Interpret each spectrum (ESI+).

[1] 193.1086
50.900,4|56.981,4|98.137,4|103.887,4|120.056,6 C6H6N3+ (C3H7NO lost)|161.082,100 C8H9N4+ (CH4O lost)|179.093,19 C8H11N4O+ (CH2 lost)|181.213,4|193.109,16 C9H13N4O+ precursor
Assignment: Likely formula C9H12N4O ([M+H]+, ion C9H13N4O+). (p = 0.89). Eluted at 0.1 min.

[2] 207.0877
53.269,6|62.289,7|66.165,5|83.754,6|100.320,6|137.083,100 C6H9N4+ (C3H2O2 lost)|161.083,33 C8H9N4+ (CH2O2 lost)|179.093,55 C8H11N4O+ (CO lost)
Assignment: The ion is C9H11N4O2+. (p = 0.99). Eluted at 0.2 min.

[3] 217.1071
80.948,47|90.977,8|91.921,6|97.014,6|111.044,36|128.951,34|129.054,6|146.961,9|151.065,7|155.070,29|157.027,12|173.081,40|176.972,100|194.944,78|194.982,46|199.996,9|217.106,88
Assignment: Tentative composition C10H17O5+. A better scan would help confirm this. Much of the strong signal is not assigned to this ion. Eluted at 2.2 min.

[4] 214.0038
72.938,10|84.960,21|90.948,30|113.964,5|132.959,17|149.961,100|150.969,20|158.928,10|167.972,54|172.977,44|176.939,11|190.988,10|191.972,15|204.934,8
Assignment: Likely inorganic or metal-containing ion. (p = 0.80). Eluted at 3.3 min.

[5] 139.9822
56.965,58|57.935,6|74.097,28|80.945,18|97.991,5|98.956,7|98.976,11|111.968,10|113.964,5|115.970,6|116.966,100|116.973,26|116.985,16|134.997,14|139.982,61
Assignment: Likely inorganic or metal-containing ion. (p = 0.80). Eluted at 3.9 min.

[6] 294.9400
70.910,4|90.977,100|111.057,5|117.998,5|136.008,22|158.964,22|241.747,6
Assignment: Likely inorganic or metal-containing ion. (p = 0.80). Eluted at 5.5 min.

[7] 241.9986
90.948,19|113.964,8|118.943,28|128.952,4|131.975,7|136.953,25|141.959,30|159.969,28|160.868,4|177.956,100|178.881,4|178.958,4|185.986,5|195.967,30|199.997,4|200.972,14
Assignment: Likely inorganic or metal-containing ion. (p = 0.80). Eluted at 8.2 min.

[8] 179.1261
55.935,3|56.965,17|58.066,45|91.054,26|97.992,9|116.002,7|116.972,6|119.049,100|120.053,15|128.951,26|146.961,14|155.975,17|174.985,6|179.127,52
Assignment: Likely trimethyl(phenacyl)azanium, C[N+](C)(C)CC(=O)c1ccccc1 (C11H16NO, [M]+). The selected precursor is its M+1 isotope peak. (p = 0.72). Eluted at 11.0 min.

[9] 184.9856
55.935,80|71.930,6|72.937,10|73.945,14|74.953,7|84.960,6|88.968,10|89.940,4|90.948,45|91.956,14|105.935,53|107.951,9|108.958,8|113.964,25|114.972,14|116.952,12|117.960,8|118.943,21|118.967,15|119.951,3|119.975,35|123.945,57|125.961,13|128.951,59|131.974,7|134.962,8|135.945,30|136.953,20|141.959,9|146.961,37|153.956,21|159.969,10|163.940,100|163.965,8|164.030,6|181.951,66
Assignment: Likely inorganic or metal-containing ion. (p = 0.80). Eluted at 12.4 min.

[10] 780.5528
71.021,6|86.097,43 C5H12N+|146.982,100 C2H5NaO4P+|184.074,22|185.829,8|276.240,6|331.755,7|353.138,7|676.861,8
Assignment: Likely formula C42H80NO8P ([M+Na]+, ion C42H80NNaO8P+). (p = 0.72). Eluted at 12.6 min.

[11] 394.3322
57.070,3|90.882,4|129.847,3|165.105,4|215.123,4|227.201,87 C14H27O2+|394.329,100 C24H44NO3+ precursor
Assignment: Tentative composition C24H44NO3+. (p = 0.75). Eluted at 12.6 min.
Possible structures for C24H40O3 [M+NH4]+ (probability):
2-(4-tert-butylphenoxy)ethyl dodecanoate, CCCCCCCCCCCC(=O)OCCOc1ccc(C(C)(C)C)cc1 (17%)
something else (83%)

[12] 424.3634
57.070,20 C4H9+|71.086,26 C5H11+|85.102,16 C6H13+|89.060,100|90.977,10|133.086,42|177.112,10|239.150,12 C10H23O6+|407.338,17 C22H47O6+ (NH3 lost)
Assignment: [M+NH4]+ of C22H46O6; a weak lead is Laureth-5, CCCCCCCCCCCCOCCOCCOCCOCCOCCO or something close to it. Class: Organooxygen compounds. (p = 0.68). Eluted at 13.5 min.
Possible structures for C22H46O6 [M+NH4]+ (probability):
Laureth-5, CCCCCCCCCCCCOCCOCCOCCOCCOCCO (68%)
CCCCCC(C)CCCCCOCCOCCOCCOCCOCCO (7%)
CCCCCCCCC(C)CCOCCOCCOCCOCCOCCO (6%)
CCCCCCC(C)CCCCOCCOCCOCCOCCOCCO (3%)
something else (16%)

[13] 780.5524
71.086,4 C5H11+|81.070,4 C6H9+|86.097,50 C5H12N+|93.070,4|95.086,8 C7H11+|146.982,100 C2H5NaO4P+|171.846,4|184.073,15|411.937,4|538.932,4|596.752,4|597.480,10|606.608,5|618.522,4
Assignment: Tentative composition C42H80NNaO8P+. (p = 0.88). Eluted at 14.0 min.

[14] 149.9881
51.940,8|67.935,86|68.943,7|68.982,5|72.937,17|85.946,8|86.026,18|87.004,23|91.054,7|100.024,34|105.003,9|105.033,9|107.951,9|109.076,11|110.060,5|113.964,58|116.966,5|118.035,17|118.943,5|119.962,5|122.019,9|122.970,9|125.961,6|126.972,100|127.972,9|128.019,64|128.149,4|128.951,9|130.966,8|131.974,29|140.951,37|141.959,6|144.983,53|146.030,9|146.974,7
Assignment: Likely inorganic or metal-containing ion. (p = 0.80). Eluted at 14.6 min.

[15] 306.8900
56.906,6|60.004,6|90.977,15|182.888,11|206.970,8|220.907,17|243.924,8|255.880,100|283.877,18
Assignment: Likely inorganic or metal-containing ion. (p = 0.80). Eluted at 15.2 min.

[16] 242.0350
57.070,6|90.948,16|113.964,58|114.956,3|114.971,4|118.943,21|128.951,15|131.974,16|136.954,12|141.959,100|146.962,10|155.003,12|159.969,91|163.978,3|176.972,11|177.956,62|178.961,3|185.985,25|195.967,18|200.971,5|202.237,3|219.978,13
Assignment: Likely inorganic or metal-containing ion. (p = 0.80). Eluted at 15.6 min.

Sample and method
Acquired on: Q-Exactive plus
Preparation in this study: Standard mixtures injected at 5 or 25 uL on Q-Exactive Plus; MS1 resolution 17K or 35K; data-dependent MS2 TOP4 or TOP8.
Method: MS1 resolution 35K, TOP4
Material: NIST standard mixture
Run type: standard
Dose: 0.0001 relative concentration
Dataset: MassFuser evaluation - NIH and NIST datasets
